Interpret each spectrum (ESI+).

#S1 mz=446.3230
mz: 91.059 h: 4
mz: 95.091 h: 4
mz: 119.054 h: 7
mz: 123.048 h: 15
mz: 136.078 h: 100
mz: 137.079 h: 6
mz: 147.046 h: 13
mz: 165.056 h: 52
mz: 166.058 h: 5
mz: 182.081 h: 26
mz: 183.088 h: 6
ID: The ion is C27H44NO4+. A better scan would help confirm this. Much of the strong signal is not assigned to this ion. Retention 478 s.

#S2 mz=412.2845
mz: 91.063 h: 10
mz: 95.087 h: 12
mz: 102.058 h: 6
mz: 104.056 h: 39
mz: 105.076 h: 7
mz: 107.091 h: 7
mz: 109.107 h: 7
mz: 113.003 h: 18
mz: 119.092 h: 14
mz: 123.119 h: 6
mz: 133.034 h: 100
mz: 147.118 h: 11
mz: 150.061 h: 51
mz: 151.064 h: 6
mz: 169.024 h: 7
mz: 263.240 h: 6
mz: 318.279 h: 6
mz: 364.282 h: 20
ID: Tentative composition C23H42NO3S+. Much of the strong signal is not assigned to this ion. Retention 480 s.

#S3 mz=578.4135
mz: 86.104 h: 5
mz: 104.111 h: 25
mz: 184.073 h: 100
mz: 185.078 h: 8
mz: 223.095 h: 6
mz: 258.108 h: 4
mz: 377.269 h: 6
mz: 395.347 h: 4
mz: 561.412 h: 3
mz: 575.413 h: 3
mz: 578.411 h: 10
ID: Probably LPC 22:1, C30H60NO7P, as [M+H]+. A better scan would help confirm this. (p = 0.87). Retention 484 s.

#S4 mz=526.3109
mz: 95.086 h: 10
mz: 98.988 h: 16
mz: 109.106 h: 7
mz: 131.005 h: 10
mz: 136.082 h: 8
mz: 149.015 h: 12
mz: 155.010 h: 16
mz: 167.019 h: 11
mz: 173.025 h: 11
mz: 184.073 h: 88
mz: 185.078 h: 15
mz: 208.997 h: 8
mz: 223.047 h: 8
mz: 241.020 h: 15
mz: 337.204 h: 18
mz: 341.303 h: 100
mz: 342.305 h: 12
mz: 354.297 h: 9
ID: Tentative composition C24H49NO9P+. Class: Glycerophospholipids. (p = 0.89). Retention 487 s.

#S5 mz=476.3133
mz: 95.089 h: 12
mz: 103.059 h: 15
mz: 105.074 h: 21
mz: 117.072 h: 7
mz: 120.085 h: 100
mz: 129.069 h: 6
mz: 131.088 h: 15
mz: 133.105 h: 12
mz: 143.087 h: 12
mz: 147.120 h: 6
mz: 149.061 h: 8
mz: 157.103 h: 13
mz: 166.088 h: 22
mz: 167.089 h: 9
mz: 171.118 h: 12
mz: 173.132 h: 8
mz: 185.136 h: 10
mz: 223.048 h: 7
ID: The ion is C31H42NO3+. A better scan would help confirm this. Much of the strong signal is not assigned to this ion. Retention 494 s.

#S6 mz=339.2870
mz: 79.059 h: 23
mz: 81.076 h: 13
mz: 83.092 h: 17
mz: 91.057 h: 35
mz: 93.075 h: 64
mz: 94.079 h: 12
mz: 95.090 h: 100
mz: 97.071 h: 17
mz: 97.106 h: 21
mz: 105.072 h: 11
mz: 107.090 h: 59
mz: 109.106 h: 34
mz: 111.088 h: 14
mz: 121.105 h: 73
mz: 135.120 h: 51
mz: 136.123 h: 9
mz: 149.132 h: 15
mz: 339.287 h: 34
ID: Tentative composition C21H39O3+. This ion alone may not settle the call. Much of the strong signal is not assigned to this ion. Retention 496 s.

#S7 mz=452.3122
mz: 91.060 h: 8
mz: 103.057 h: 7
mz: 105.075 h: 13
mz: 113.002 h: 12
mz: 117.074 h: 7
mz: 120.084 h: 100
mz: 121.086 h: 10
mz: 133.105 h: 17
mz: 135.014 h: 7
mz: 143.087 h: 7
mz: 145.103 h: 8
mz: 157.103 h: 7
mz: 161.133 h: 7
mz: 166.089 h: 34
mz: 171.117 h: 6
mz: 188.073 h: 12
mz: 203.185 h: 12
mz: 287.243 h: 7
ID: Fragments with one fitting formula: 171.117 C13H15+, 161.133 C12H17+. No formula scored well. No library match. Retention 497 s.

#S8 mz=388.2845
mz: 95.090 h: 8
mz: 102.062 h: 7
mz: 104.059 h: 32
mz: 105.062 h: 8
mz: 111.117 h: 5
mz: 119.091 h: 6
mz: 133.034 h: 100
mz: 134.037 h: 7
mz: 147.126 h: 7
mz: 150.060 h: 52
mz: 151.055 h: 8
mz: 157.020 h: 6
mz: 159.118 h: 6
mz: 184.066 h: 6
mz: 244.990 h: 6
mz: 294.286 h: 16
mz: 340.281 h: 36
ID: Tentative composition C21H42NO3S+. A better scan would help confirm this. Much of the strong signal is not assigned to this ion. Retention 500 s.

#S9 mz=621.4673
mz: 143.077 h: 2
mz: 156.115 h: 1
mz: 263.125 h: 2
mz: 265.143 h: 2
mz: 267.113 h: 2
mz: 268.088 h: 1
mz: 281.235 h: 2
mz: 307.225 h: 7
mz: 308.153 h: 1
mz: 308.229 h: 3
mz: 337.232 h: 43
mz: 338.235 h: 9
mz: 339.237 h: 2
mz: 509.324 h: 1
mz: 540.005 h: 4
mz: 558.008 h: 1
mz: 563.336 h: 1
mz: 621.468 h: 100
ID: Tentative composition C35H66NaO7+. A better scan would help confirm this. Retention 508 s.

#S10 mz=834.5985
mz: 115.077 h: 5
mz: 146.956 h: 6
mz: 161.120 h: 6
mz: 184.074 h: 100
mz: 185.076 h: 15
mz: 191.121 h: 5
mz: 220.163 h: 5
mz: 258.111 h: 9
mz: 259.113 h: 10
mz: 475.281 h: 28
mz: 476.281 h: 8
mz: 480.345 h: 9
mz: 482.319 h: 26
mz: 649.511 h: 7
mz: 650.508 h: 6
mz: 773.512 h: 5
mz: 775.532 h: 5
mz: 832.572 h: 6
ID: Probably PC 40:6, C48H84NO8P, as [M+H]+. (p = 0.76). Retention 512 s.

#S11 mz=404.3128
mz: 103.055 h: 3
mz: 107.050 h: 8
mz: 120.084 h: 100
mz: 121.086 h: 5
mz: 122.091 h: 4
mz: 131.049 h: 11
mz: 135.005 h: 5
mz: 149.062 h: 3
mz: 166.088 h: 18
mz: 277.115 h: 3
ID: The ion is C25H42NO3+. A better scan would help confirm this. Much of the strong signal is not assigned to this ion. Retention 518 s.

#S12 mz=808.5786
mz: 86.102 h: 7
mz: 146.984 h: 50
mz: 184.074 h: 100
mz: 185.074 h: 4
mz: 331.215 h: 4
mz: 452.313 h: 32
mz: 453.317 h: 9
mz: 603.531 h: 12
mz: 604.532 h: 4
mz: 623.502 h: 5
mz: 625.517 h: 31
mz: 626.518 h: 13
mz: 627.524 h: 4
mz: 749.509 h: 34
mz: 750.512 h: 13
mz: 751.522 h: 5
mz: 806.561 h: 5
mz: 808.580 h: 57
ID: Losses from the precursor: C3H9N to 749.509. No formula scored well. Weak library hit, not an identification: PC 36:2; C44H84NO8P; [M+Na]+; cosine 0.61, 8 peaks. Retention 524 s.

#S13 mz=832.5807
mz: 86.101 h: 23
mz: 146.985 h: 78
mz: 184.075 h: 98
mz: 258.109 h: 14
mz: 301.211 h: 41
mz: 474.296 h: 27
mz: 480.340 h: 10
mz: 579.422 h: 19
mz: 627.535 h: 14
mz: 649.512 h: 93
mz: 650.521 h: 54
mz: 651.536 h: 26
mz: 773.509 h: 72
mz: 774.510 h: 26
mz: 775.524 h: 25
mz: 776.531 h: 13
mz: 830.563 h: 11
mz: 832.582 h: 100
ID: Tentative composition C46H84NNaO8P+. (p = 0.61). Retention 526 s.

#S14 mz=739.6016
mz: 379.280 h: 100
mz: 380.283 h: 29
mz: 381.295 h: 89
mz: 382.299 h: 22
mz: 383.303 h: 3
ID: Tentative composition C42H84NaO8+. A better scan would help confirm this. Retention 530 s.

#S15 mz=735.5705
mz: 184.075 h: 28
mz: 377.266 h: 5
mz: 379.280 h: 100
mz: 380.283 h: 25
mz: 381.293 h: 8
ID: The ion is C42H80NaO8+. Retention 533 s.

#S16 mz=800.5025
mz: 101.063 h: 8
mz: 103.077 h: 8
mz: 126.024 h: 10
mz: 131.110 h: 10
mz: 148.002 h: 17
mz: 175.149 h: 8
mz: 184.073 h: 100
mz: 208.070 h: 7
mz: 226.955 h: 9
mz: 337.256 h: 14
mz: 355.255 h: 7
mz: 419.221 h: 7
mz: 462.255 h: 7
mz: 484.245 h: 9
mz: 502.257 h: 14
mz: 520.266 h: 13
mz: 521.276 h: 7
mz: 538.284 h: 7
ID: A weak lead: PC 34:5;O3, C42H74NO11P, [M+H]+. (p = 0.59). Retention 543 s.

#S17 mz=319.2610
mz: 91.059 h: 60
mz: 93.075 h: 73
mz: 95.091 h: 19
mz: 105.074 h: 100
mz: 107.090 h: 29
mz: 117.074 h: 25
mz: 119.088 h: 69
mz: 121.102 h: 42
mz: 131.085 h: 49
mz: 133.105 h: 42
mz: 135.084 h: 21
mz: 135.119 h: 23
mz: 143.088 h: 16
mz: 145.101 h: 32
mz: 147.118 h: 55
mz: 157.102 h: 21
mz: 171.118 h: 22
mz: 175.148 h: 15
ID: Tentative composition C21H35O2+. Much of the strong signal is not assigned to this ion. Retention 554 s.

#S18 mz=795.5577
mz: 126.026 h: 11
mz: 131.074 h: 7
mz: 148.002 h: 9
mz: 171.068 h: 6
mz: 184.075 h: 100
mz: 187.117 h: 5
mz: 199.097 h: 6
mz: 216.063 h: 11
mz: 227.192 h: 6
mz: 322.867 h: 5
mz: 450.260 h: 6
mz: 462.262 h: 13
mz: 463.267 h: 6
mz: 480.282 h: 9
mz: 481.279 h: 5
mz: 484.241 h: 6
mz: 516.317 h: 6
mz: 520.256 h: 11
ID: C44H80N2O8P+; most likely C44H76NO8P as [M+NH4]+. No structure assigned. (p = 0.76). Retention 557 s.

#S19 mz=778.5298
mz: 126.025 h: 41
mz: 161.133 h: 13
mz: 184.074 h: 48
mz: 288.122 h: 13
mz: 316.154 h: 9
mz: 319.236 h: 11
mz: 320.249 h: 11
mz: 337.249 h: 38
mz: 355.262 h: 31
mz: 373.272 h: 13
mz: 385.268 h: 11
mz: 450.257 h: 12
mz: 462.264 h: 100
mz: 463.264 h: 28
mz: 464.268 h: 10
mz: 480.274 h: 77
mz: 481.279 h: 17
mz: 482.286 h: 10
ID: Fragments with one fitting formula: 161.133 C12H17+. No formula scored well. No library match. Retention 562 s.

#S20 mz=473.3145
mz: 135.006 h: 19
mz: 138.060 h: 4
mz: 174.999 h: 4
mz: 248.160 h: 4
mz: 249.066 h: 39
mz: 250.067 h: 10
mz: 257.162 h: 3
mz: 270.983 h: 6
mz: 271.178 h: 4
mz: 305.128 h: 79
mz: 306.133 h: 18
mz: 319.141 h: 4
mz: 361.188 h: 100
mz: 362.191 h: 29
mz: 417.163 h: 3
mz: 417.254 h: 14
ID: Losses from the precursor: C4H8 to 417.254. Tentative composition C29H46O3P+. This ion alone may not settle the call. Much of the strong signal is not assigned to this ion. Retention 575 s.

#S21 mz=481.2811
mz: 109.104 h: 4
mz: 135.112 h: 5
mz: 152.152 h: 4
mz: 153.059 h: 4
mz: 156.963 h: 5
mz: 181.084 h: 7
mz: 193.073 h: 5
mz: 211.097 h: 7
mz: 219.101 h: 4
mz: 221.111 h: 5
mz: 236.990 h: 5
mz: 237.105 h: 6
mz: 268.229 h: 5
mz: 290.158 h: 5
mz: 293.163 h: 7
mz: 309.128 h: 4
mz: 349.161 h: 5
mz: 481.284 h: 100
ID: The ion is C28H43NaO3P+. This ion alone may not settle the call. Retention 579 s.

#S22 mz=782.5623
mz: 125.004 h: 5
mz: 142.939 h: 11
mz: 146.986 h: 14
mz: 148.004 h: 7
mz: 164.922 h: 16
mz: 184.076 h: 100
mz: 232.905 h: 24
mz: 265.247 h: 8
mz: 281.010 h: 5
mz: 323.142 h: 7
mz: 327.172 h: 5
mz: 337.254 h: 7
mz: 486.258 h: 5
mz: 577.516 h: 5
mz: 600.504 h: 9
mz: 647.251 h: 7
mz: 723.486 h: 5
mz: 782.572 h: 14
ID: C44H81NO8P+; most likely C44H80NO8P as [M+H]+. No structure assigned. Class: Glycerophospholipids. (p = 0.76). Retention 593 s.

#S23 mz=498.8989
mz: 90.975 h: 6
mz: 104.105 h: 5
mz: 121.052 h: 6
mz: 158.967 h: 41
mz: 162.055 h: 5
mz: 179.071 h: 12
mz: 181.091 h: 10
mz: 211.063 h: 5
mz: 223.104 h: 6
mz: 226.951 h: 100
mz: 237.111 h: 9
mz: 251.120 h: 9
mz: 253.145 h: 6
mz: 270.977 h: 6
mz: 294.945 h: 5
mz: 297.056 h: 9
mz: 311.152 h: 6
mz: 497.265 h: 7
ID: Likely inorganic or metal-containing ion. (p = 0.80). Retention 628 s.

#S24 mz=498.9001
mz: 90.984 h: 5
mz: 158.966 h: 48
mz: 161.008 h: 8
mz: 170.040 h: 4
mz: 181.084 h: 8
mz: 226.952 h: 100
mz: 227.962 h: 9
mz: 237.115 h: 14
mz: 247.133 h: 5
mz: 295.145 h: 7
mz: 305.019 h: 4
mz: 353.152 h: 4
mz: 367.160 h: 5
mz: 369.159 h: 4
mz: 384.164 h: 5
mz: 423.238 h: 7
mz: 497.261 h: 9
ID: Likely inorganic or metal-containing ion. A better scan would help confirm this. (p = 0.68). Retention 660 s.

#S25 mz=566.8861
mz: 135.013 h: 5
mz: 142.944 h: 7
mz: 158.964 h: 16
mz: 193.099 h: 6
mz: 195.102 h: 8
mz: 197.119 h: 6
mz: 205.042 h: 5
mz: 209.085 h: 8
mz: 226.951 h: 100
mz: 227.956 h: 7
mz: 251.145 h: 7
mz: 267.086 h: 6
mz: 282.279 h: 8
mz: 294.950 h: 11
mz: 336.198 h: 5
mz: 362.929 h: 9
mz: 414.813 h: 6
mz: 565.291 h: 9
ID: Likely inorganic or metal-containing ion. A better scan would help confirm this. (p = 0.57). Retention 661 s.

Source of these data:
Organism or sample type: Mus musculus
MS platform: maXis 4G
Treatment: PLT bile acid gavage
Extract: methanol-water (7:3)
Material: jejunum
Project: Bile acids gavage experiment
